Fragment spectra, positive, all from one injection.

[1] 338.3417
strong (>30%): 97.101 [C7H13+] 83.086 [C6H11+] 69.070 [C5H9+] 338.342 [precursor] 95.086 [C7H11+] 57.070 [C4H9+] 111.117 [C8H15+] 135.117 [C10H15+] 81.070 [C6H9+] 71.086 [C5H11+] 109.101 [C8H13+] 303.305 [C22H39+] 149.133 [C11H17+] 114.092 [C6H12NO+]
Ion C22H44NO+, likely [M+H]+ of C22H43NO; structure open. Likely class: Fatty Acyls. Retention 1393 s.

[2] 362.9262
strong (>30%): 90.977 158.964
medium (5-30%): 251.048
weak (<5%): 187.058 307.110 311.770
Likely salt cluster ion: C5H5O10Na6+. Retention 1394 s.

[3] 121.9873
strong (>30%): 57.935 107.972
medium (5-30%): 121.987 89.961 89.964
Likely inorganic or metal-containing ion. Retention 1395 s.

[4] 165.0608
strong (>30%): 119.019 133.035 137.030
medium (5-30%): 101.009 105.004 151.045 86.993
Likely magnesium adduct ion: MgC4H13O5+. Retention 1400 s.

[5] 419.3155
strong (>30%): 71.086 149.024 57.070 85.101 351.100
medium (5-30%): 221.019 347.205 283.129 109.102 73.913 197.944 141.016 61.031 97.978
Ranked ion formulas (unconfirmed): C26H43O4+ 0.80. If right, neutral C26H42O4, [M+H]+. Under C26H43O4+: main product ions: 149.024 C8H5O3+, 109.102 C8H13+, 85.101 C6H13+, 71.086 C5H11+, 57.070 C4H9+. Retention 1403 s.

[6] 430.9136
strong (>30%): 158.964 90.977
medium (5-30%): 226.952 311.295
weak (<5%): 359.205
Likely salt cluster ion: C6H6O12Na7+. Retention 1404 s.

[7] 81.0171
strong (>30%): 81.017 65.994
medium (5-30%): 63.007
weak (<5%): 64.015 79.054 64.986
Losses from the precursor: H2O to 63.007. Retention 1404 s.

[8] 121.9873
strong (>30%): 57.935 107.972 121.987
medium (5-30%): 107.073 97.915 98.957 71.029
Likely inorganic or metal-containing ion. Retention 1406 s.

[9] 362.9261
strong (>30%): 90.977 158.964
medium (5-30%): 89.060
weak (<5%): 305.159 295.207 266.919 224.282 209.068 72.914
Likely salt cluster ion: C5H5O10Na6+. Retention 1407 s.

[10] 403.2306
strong (>30%): 403.231 [precursor] 331.210 [C15H32NaO6+]
weak (<5%): 361.280 331.173 [C14H28NaO7+] 284.267
Tentative composition C18H36NaO8+. Likely class: Carboxylic acids and derivatives. Retention 1410 s.
Ranked candidates for C18H36O8 [M+Na]+: CCC(C)COCCOCCOCCOCCOCCOCCC(=O)O: 0.30; CCCCCOCCOCCOCCOCCOCCOCCC(=O)O: 0.24; not listed: 0.46

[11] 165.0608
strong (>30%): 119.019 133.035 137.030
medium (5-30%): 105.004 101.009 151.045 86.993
Likely magnesium adduct ion: MgC4H13O5+. Retention 1412 s.

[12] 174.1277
strong (>30%): 174.128 [precursor]
medium (5-30%): 132.081 [C9H10N+] 160.012
weak (<5%): 159.105 [C11H13N+•] 118.065 [C8H8N+] 145.089 [C10H11N+•] 106.065 [C7H8N+] 145.997 117.967 159.013 114.964
[M+H]+ of C12H15N; best candidate, uncertain: 2,2,4-Trimethyl-1,2-dihydroquinoline, CC1=CC(C)(C)Nc2ccccc21. Retention 1412 s.
Ranked candidates for C12H15N [M+H]+: 2,2,4-Trimethyl-1,2-dihydroquinoline, CC1=CC(C)(C)Nc2ccccc21: 0.67; not listed: 0.33

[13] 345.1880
strong (>30%): 345.188 [precursor] 273.167 [C12H26NaO5+]
weak (<5%): 120.966 142.939
Ion C15H30NaO7+, likely [M+Na]+ of C15H30O7; structure open. This scan alone may not settle the call. Retention 1414 s.
Ranked candidates for C15H30O7 [M+Na]+: CCCCOCCOCCOCCOCCOCCC(=O)O: 0.45; CC(O)COC(C)COC(C)COC(C)COCCC(=O)O: 0.03; not listed: 0.52

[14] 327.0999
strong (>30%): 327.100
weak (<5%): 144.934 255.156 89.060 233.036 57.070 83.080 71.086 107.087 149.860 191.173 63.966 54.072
Fragments with one fitting formula: 89.060 C4H9O2+, 71.086 C5H11+, 57.070 C4H9+. Often a marker: 89.060 (polyethylene glycol unit); isomers are possible. Retention 1414 s.

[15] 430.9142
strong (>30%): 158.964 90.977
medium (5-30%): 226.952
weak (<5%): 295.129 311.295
Likely salt cluster ion: C6H6O12Na7+. Retention 1415 s.

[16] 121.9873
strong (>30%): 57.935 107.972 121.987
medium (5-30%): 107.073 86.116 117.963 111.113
Likely inorganic or metal-containing ion. Retention 1417 s.

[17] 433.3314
strong (>30%): 71.086 [C5H11+] 57.070 [C4H9+] 85.101 [C6H13+] 149.023 [C8H5O3+] 90.977
medium (5-30%): 297.144 361.219 89.060 218.910 142.939 367.730 98.952
Tentatively CCCCCCCCCCOC(=O)c1ccccc1C(=O)OCCC(C)CC(C)(C)C or a related isomer (C27H44O4, [M+H]+). Likely class: Benzene and substituted derivatives. Retention 1419 s.

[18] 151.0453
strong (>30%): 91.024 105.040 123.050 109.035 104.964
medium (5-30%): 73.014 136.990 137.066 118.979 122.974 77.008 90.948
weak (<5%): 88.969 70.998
Losses from the precursor: CO to 123.050, C2H2O to 109.035, CH2O2 to 105.040, C2H4O2 to 91.024. Retention 1420 s.

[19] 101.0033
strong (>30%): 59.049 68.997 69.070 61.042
Composition C2H6NaOS+; not identified further. This ion alone may not settle the call. Retention 1421 s.

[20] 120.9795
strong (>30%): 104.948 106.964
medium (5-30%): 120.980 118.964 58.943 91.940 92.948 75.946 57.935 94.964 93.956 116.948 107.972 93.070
Likely inorganic or metal-containing ion. Retention 1423 s.

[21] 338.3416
strong (>30%): 83.086 [C6H11+] 97.101 [C7H13+] 69.070 [C5H9+] 57.070 [C4H9+] 95.086 [C7H11+] 338.342 [precursor] 81.070 [C6H9+] 111.117 [C8H15+] 71.086 [C5H11+] 135.117 [C10H15+] 109.101 [C8H13+] 114.092 [C6H12NO+] 121.101 [C9H13+] 303.305 [C22H39+]
Ion C22H44NO+, likely [M+H]+ of C22H43NO; structure open. Likely class: Fatty Acyls. Retention 1424 s.

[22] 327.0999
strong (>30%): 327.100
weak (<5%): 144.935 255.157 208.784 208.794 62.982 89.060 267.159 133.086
Fragments with one fitting formula: 133.086 C6H13O3+, 89.060 C4H9O2+. Often a marker: 133.086 (polyethylene glycol unit), 89.060 (polyethylene glycol unit); isomers are possible. Retention 1425 s.

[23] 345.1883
strong (>30%): 345.188 [precursor]
medium (5-30%): 273.167 [C12H26NaO5+]
weak (<5%): 142.939
Ion C15H30NaO7+, likely [M+Na]+ of C15H30O7; structure open. This scan alone may not settle the call. Retention 1425 s.
Ranked candidates for C15H30O7 [M+Na]+: CCCCOCCOCCOCCOCCOCCC(=O)O: 0.44; CC(O)COC(C)COC(C)COC(C)COCCC(=O)O: 0.03; not listed: 0.53

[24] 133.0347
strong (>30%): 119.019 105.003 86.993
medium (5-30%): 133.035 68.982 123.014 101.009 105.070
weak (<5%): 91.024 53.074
Likely magnesium adduct ion: MgC3H9O4+. Retention 1427 s.

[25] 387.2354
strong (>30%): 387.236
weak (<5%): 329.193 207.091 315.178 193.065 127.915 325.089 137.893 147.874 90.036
Unassigned. Retention 1427 s.

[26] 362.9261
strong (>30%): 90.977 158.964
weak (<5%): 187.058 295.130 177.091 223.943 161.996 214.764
Likely inorganic or metal-containing ion. Retention 1429 s.

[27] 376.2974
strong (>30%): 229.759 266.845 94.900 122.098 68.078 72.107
Tentative composition C22H43KNO+. This ion alone may not settle the call. Retention 1430 s.

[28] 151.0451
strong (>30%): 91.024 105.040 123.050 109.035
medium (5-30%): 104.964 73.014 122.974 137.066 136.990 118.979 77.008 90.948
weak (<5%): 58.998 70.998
Losses from the precursor: CO to 123.050, C2H2O to 109.035, CH2O2 to 105.040, C2H4O2 to 91.024. Retention 1431 s.

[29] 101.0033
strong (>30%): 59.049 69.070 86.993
Composition C2H6NaOS+; not identified further. This ion alone may not settle the call. Retention 1432 s.

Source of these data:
Mass spectrometer: Q Exactive HF
Setting: river, Luxembourg monitoring
Material: river surface water
Extract: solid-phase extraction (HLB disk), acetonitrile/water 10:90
Method: LC-HRMS Q Exactive HF, positive mode
Title: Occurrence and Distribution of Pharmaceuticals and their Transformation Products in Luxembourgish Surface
